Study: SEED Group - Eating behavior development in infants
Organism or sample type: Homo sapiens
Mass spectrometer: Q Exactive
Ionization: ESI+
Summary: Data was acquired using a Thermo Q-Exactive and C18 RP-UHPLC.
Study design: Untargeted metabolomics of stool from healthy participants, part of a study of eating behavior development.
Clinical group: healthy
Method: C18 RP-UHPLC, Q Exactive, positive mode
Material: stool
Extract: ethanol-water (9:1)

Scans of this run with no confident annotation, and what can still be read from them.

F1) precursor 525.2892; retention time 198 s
- LOW ABUNDANCE (below 15%): 89.0603 [C4H9O2+ (piece *CCOCCO)], 87.0445 [C4H7O2+], 133.0867, 199.1690 [C12H23O2+], 437.6885, 466.2509, 277.8509, 163.0616, 314.0542, 168.8044, 84.0894, 61.0648 [C3H9O+]
- ABUNDANT (above 50% of base peak): 525.2883 [C22H46NaO12+ (precursor)]
Which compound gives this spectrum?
Likely undecaethylene glycol, OCCOCCOCCOCCOCCOCCOCCOCCOCCOCCOCCO (C22H46O12, [M+Na]+).
Structure candidates for C22H46O12 [M+Na]+, most likely first: 72% undecaethylene glycol, OCCOCCOCCOCCOCCOCCOCCOCCOCCOCCOCCO | 28% other

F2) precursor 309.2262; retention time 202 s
- LOW ABUNDANCE (below 15%): 268.9212, 57.0339 [C3H5O+], 258.9368
- LESS ABUNDANT (15-50%): 286.9318, 117.0909 [C6H13O2+ (C9H20O4 lost)]
- ABUNDANT (above 50% of base peak): 59.0496 [C3H7O+]
What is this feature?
Ion C15H33O6+, likely [M+H]+ of C15H32O6; structure open. Likely class: Organooxygen compounds.
Structure candidates for C15H32O6 [M+H]+, most likely first: 26% PPG (5), CC(O)COC(C)COC(C)COC(C)COC(C)CO | 74% other

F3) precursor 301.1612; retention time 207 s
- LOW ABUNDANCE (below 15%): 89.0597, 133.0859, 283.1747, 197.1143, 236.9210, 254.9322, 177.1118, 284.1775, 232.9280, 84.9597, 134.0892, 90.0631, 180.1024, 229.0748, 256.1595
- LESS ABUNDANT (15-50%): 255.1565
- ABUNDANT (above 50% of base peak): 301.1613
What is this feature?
Precursor loses CH2O2 to 255.1565. Small ions: 89.0597 C4H9O2+.
